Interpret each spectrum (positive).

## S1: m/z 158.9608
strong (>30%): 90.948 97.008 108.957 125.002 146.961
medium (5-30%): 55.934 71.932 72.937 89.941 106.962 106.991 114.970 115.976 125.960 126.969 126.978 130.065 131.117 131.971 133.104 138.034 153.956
Reads as inorganic or metal-containing ion. It comes off at 6.8 min.

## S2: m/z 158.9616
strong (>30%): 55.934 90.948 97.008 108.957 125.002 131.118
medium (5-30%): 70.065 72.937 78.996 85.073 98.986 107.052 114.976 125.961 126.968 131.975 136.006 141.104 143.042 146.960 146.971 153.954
Reads as inorganic or metal-containing ion. It comes off at 6.8 min.

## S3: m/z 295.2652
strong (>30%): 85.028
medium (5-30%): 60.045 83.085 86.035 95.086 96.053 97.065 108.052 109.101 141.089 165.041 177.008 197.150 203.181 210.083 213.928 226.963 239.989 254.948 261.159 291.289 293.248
By mass alone: 95.086 C7H11+, 85.028 C4H5O2+, 83.085 C6H11+, 60.045 C2H6NO+. It comes off at 6.8 min.

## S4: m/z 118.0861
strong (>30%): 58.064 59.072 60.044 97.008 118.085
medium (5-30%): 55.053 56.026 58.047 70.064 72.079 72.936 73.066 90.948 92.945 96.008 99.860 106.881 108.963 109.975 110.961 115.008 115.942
Composition C5H12NO2+; not identified further. It comes off at 6.8 min.

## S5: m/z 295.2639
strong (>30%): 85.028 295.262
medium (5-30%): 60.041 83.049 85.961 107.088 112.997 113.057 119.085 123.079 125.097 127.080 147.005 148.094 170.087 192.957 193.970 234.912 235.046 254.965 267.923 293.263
Tentative composition C19H35O2+. A better scan would help confirm this. Some main peaks are unassigned, so the spectrum may be mixed. It comes off at 6.8 min.

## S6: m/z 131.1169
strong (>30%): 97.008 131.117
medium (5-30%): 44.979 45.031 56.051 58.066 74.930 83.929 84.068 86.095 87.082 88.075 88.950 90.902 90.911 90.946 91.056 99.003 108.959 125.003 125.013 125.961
Tentative composition C6H15N2O+. A better scan would help confirm this. Some main peaks are unassigned, so the spectrum may be mixed. It comes off at 6.9 min.

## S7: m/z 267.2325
strong (>30%): 85.029 [C4H5O2+]
medium (5-30%): 55.052 86.031 91.056 95.015 95.086 [C7H11+] 102.949 105.033 109.101 [C8H13+] 113.059 [C6H9O2+] 119.000 121.095 159.076 175.111 175.146 195.036 208.061 222.160 224.085 245.067 247.015 261.975
Composition C17H31O2+; not identified further. A better scan would help confirm this. It comes off at 6.9 min.
Chance of each structure for C17H30O2 [M+H]+: Hydroprene, CCOC(=O)C=C(C)C=CCC(C)CCCC(C)C (38%) | Capensifuranone, CCCC(C)CC(C)CC(C)C1OC(=O)C(C)=C1C (3%) | none of these (59%)

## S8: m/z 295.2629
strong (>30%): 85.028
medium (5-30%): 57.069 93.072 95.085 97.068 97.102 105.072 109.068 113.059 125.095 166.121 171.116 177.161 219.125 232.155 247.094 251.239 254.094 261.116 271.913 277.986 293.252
Tentative composition C19H35O2+. It comes off at 6.9 min.

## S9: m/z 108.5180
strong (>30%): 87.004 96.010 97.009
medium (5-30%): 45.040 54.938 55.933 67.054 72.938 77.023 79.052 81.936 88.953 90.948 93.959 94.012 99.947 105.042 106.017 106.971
No confident match or formula. It comes off at 6.9 min.

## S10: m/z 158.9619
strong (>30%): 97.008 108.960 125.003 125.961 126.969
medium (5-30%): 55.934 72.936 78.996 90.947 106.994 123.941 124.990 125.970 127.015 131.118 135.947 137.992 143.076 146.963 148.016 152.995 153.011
Reads as inorganic or metal-containing ion. It comes off at 6.9 min.

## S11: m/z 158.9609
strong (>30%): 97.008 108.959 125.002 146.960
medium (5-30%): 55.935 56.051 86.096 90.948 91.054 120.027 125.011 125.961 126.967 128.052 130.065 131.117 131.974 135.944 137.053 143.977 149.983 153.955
Reads as inorganic or metal-containing ion. It comes off at 6.9 min.

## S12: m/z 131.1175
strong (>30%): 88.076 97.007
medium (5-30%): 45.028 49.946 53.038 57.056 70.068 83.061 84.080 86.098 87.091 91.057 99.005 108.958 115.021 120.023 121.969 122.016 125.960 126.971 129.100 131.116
C6H15N2O+; most likely C6H14N2O as [M+H]+. No structure assigned. Some main peaks are unassigned, so the spectrum may be mixed. It comes off at 6.9 min.

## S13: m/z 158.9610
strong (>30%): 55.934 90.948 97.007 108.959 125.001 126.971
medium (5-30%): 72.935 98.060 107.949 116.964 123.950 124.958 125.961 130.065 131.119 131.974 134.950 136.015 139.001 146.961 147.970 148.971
Reads as inorganic or metal-containing ion. It comes off at 6.9 min.

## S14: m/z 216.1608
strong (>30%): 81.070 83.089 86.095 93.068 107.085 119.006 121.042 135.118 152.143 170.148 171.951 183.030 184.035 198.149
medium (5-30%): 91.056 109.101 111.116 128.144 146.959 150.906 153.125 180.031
By mass alone: 152.143 C10H18N+, 128.144 C8H18N+, 109.101 C8H13+, 81.070 C6H9+. It comes off at 7.0 min.

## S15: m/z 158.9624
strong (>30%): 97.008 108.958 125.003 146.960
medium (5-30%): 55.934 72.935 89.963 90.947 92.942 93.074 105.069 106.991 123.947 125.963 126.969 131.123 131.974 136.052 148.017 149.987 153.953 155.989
No annotation. It comes off at 7.0 min.

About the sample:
Organism or sample type: Dictyotales
Mass spectrometer: UHPLC-ESI-MS qTof
Preparation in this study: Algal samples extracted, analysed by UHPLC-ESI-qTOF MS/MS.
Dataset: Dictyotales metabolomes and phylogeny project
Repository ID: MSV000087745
